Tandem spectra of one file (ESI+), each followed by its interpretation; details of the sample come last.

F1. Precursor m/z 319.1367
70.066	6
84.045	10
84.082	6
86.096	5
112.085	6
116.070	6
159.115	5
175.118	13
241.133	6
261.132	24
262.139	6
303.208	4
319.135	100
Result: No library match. No confident formula. Small ions: 84.082 C5H10N+, 84.045 C4H6NO+, 70.066 C4H8N+. RT 2.8 min.

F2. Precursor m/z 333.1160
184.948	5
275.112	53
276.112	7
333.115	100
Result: Best ion formula, uncertain: C12H22NaO9+. (p = 0.72). RT 2.9 min.

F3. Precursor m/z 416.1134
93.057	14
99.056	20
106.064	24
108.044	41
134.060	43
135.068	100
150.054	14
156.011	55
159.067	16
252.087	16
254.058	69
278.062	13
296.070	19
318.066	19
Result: [M+H]+ of C16H21N3O8S; best candidate, uncertain: Cc1cc(NS(=O)(=O)c2ccc(NC3OC(CO)C(O)C(O)C3O)cc2)no1. Likely class: Benzene and substituted derivatives. (p = 0.61). RT 2.9 min.
Chance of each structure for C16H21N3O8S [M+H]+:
  Cc1cc(NS(=O)(=O)c2ccc(NC3OC(CO)C(O)C(O)C3O)cc2)no1: 61%
  something else: 39%

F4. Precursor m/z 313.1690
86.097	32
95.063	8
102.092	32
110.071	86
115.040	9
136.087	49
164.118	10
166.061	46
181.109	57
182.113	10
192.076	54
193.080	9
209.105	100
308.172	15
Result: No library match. No confident formula. Small ions: 166.061 C7H8N3O2+, 136.087 C7H10N3+, 110.071 C5H8N3+. RT 3.0 min.

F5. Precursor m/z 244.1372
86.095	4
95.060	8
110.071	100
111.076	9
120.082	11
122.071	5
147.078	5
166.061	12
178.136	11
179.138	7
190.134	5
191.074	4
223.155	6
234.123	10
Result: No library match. No confident formula. RT 3.5 min.

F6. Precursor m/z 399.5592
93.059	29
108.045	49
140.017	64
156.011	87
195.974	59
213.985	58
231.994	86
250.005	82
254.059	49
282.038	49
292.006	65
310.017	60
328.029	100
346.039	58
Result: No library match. No confident formula. Small ions: 108.045 C6H6NO+. RT 3.7 min.

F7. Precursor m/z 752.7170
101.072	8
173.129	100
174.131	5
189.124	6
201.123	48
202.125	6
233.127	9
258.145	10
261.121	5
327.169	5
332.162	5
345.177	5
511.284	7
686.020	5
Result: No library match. No confident formula. Small ions: 173.129 C8H17N2O2+, 101.072 C4H9N2O+. RT 4.0 min.

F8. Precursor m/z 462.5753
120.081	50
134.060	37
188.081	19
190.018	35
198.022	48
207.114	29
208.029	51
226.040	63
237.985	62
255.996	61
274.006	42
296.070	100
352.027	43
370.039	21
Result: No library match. No confident formula. Small ions: 120.081 C8H10N+. RT 4.1 min.

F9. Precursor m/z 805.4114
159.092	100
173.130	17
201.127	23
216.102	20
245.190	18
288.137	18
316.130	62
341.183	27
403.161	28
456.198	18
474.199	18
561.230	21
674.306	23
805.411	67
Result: [M+H]+ of C37H56N8O12; a weak lead is CC(C)CC(NC(=O)C(C)NC(=O)C(CO)NC(=O)C(CC(C)C)NC(=O)C(Cc1c[nH]c2ccccc12)NC(=O)C(CCC(=O)O)NC(=O)C(N)CO)C(=O)O or something close to it. Likely class: Polypeptides. (p = 0.52). RT 4.2 min.

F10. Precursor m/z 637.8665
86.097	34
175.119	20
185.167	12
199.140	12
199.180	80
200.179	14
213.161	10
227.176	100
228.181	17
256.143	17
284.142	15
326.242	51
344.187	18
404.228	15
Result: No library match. No confident formula. Small ions: 86.097 C5H12N+. RT 4.3 min.

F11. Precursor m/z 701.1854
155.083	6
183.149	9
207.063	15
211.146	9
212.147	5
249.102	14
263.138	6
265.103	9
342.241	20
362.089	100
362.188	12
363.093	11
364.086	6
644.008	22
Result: Likely topiramate, CC1(C)OC2COC3(COS(N)(=O)=O)OC(C)(C)OC3C2O1 or a close isomer (C12H21NO8S, [2M+Na]+). This ion alone may not settle the call. (p = 0.75). RT 4.4 min.

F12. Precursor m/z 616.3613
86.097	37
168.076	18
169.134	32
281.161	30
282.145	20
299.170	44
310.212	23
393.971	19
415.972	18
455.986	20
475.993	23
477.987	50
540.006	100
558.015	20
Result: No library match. No confident formula. Small ions: 169.134 C9H17N2O+, 86.097 C5H12N+. RT 4.6 min.

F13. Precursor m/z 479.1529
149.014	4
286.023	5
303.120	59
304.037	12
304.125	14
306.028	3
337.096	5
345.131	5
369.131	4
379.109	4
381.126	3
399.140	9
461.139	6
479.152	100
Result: Best ion formula, uncertain: C21H28NaO11+. This scan alone may not settle the call. (p = 0.83). RT 4.9 min.

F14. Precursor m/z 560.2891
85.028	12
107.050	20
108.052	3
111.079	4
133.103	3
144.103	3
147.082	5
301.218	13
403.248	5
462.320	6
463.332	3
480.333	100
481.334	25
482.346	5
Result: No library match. No confident formula. Precursor loses SO3 to 480.333. Small ions: 107.050 C7H7O+. RT 5.2 min.

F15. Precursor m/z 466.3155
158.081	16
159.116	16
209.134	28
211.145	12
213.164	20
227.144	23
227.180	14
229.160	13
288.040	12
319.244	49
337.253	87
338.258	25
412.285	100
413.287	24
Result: [M+H]+ of C26H43NO6; best candidate, uncertain: glycocholic acid, CC(CCC(=O)NCC(=O)O)C1CCC2C3C(O)CC4CC(O)CCC4(C)C3CC(O)C12C. Likely class: Steroids and steroid derivatives. (p = 0.68). RT 5.2 min.
Chance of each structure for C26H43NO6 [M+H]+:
  glycocholic acid, CC(CCC(=O)NCC(=O)O)C1CCC2C3C(O)CC4CC(O)CCC4(C)C3CC(O)C12C: 68%
  CC(CCC(=O)NCC(=O)O)C1CCC2C3(O)CCC4CC(O)CCC4(C)C3CC(O)C12C: 6%
  something else: 26%

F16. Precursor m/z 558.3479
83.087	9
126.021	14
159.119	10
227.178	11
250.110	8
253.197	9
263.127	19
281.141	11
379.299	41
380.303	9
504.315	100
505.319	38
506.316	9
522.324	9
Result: [M+H]+ of C29H51NO7S; a weak lead is CC(CCCC(C)C1CCC2C3C(O)CC4CC(O)CCC4(C)C3CC(O)C12C)C(=O)NCCS(=O)(=O)O or something close to it. Likely class: Steroids and steroid derivatives. (p = 0.52). RT 5.5 min.
Chance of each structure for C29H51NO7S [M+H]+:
  CC(CCCC(C)C1CCC2C3C(O)CC4CC(O)CCC4(C)C3CC(O)C12C)C(=O)NCCS(=O)(=O)O: 44%
  something else: 56%

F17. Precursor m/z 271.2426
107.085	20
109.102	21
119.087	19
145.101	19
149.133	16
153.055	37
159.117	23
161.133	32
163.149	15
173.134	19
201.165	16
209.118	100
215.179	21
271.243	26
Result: The ion is C20H31+. (p = 0.96). RT 6.0 min.

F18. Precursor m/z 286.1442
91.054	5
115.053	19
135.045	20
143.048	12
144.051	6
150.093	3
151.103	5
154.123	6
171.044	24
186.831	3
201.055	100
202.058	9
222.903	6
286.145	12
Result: Best ion formula, uncertain: C17H20NO3+. This spectrum alone may not be enough to confirm it. (p = 0.75). RT 6.0 min.

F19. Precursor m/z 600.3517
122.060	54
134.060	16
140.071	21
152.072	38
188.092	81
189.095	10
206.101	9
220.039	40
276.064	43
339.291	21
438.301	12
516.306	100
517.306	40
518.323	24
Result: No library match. No confident formula. Small ions: 140.071 C7H10NO2+, 122.060 C7H8NO+. RT 6.9 min.

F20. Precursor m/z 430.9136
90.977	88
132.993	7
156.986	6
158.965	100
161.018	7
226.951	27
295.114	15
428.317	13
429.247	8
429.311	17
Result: Reads as salt cluster ion (C6H6O12Na7+). (p = 0.84). RT 12.7 min.

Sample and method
Sample origin: Homo sapiens
Instrument: maXis
Method: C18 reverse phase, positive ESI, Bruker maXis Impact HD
Extract: ethanol-water (9:1)
Clinical group: AIDS
Material: blood plasma
Study: U19 - HNRC Plasma HIV and Depression - Updated Project - ReDU
Tags: HNRC, Plasma, HIV, Depression
MassIVE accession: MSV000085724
